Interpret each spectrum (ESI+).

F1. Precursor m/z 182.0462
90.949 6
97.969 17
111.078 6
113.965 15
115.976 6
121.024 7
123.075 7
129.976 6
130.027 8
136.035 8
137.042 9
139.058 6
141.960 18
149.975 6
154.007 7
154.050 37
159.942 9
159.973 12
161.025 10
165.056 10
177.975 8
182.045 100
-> Losses from the precursor: CO to 154.050. Fragments with one fitting formula: 154.050 C7H8NO3+. Retention 0.5 min.

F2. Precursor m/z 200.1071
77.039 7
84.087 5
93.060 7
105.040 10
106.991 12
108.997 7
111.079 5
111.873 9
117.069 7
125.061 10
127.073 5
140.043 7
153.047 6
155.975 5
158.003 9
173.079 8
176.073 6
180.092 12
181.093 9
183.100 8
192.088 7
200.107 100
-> Best ion formula, uncertain: C13H14NO+. A better scan would help confirm this. Retention 1.0 min.

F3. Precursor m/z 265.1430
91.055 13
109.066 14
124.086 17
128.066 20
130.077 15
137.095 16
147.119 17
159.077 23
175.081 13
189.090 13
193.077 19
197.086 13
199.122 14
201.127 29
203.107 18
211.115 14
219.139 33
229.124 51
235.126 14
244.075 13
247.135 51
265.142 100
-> Composition C15H21O4+; not identified further. Retention 1.7 min.

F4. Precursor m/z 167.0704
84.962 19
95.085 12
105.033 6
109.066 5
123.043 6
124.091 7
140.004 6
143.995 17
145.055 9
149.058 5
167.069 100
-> Likely formula C9H10O3 ([M+H]+, ion C9H11O3+). Retention 2.0 min.

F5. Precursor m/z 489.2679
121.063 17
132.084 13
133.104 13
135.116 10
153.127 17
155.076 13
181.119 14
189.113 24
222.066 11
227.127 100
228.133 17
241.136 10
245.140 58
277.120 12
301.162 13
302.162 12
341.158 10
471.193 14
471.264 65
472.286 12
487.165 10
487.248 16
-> Possibly a dimer of the ion at 245.140. Fragments with one fitting formula: 135.116 C10H15+. Retention 4.2 min.

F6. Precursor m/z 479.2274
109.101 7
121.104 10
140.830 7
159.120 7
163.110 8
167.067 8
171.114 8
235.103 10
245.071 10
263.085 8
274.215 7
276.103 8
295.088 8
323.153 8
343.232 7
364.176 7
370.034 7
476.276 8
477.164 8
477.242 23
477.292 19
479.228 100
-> Fragments with one fitting formula: 109.101 C8H13+. Retention 4.4 min.

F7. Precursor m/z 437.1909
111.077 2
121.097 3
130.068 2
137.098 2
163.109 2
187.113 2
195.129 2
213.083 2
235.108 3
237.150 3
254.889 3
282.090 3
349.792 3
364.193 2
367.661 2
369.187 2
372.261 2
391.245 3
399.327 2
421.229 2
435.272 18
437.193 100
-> Best ion formula, uncertain: C24H30NaO6+. A better scan would help confirm this. Retention 5.0 min.

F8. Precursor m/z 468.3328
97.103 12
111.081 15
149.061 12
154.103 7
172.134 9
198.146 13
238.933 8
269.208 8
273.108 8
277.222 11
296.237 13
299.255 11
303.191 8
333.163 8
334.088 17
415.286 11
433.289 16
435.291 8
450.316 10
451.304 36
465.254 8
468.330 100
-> Best ion formula, uncertain: C26H46NO6+. Retention 5.4 min.

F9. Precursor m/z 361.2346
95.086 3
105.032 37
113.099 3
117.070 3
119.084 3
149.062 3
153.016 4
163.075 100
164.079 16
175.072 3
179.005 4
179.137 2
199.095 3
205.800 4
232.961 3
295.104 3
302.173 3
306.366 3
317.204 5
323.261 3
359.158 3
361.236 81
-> Best ion formula, uncertain: C20H34NaO4+. This ion alone may not settle the call. Retention 5.8 min.
Assigned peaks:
361.236 precursor
163.075 C10H11O2+

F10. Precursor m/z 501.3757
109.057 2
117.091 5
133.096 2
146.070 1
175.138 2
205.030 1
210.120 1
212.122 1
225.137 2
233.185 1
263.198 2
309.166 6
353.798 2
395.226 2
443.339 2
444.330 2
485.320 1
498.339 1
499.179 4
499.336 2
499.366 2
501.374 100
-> Fragments with one fitting formula: 146.070 C8H8N3+, 117.091 C6H13O2+. Retention 6.7 min.

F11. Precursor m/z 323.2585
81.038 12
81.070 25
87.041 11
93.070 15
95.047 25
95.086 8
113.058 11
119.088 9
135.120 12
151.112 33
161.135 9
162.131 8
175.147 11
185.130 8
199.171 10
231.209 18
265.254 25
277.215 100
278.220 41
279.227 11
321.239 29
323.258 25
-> Composition C20H35O3+; not identified further. Retention 7.2 min.

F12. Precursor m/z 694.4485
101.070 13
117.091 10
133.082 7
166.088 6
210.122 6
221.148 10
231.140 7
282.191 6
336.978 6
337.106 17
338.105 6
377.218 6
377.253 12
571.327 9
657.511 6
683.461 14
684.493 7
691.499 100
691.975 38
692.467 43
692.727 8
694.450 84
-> Fragments with one fitting formula: 101.070 C4H9N2O+. Retention 7.5 min.

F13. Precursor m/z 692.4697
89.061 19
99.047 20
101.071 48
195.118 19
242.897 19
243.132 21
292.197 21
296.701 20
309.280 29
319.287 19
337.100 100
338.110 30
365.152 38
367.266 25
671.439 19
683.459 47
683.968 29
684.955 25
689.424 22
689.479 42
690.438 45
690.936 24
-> Fragments with one fitting formula: 101.071 C4H9N2O+, 89.061 C4H9O2+. Retention 7.5 min.

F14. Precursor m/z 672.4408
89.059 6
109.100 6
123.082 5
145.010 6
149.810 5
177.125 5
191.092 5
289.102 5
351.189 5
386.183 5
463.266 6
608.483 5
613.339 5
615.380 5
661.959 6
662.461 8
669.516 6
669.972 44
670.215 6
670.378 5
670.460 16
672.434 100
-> Fragments with one fitting formula: 89.059 C4H9O2+. Retention 7.5 min.

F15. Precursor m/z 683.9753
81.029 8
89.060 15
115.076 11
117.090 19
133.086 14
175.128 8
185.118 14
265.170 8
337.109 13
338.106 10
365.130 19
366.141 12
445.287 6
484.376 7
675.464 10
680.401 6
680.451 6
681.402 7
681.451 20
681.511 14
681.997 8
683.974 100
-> Fragments with one fitting formula: 133.086 C6H13O3+, 115.076 C6H11O2+, 89.060 C4H9O2+. Retention 8.1 min.

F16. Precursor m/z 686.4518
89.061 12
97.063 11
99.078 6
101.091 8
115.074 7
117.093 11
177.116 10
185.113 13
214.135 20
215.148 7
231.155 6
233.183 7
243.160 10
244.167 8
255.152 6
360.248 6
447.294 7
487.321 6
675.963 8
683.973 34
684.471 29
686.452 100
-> Best ion formula, uncertain: C35H70KNO7P+. This ion alone may not settle the call. Retention 8.1 min.

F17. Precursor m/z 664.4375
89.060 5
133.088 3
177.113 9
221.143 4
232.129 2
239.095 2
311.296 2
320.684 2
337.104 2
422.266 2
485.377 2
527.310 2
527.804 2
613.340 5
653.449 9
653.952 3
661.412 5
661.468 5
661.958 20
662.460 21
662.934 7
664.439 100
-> Best ion formula, uncertain: C44H58NO4+. This ion alone may not settle the call. Retention 8.1 min.

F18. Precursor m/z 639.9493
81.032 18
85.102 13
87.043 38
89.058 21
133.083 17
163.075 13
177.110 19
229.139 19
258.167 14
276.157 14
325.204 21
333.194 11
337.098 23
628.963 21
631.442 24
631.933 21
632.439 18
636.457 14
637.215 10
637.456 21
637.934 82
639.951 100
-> Fragments with one fitting formula: 87.043 C4H7O2+, 85.102 C6H13+. Retention 8.1 min.

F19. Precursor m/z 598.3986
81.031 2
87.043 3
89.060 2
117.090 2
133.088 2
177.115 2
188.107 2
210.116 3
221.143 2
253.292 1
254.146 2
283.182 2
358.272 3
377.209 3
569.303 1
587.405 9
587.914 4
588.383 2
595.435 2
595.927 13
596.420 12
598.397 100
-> Fragments with one fitting formula: 89.060 C4H9O2+, 87.043 C4H7O2+. Retention 8.2 min.

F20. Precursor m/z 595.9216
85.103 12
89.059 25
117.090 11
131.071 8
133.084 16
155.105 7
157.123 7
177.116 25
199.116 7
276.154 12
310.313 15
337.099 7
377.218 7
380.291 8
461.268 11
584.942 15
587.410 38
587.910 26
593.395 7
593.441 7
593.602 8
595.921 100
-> Fragments with one fitting formula: 157.123 C9H17O2+, 89.059 C4H9O2+. Retention 8.2 min.

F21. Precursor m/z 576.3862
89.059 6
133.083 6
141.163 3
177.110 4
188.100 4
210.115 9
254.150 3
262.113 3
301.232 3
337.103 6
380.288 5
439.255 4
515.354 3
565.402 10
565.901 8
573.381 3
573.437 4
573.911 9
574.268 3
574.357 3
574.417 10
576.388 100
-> Fragments with one fitting formula: 141.163 C10H21+. Retention 8.2 min.

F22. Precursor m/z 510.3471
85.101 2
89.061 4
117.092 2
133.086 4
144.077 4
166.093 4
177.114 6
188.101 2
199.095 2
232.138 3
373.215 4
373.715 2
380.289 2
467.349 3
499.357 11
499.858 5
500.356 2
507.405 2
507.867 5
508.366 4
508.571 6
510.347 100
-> Fragments with one fitting formula: 133.086 C6H13O3+, 85.101 C6H13+. Retention 8.2 min.

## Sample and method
Species: Homo sapiens
Mass spectrometer: maXis
Study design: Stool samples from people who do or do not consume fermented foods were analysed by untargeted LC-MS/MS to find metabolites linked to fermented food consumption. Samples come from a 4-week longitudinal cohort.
Material: feces
Title: Danone fermentation study
Tags: fecal, fermentation, fermented foods
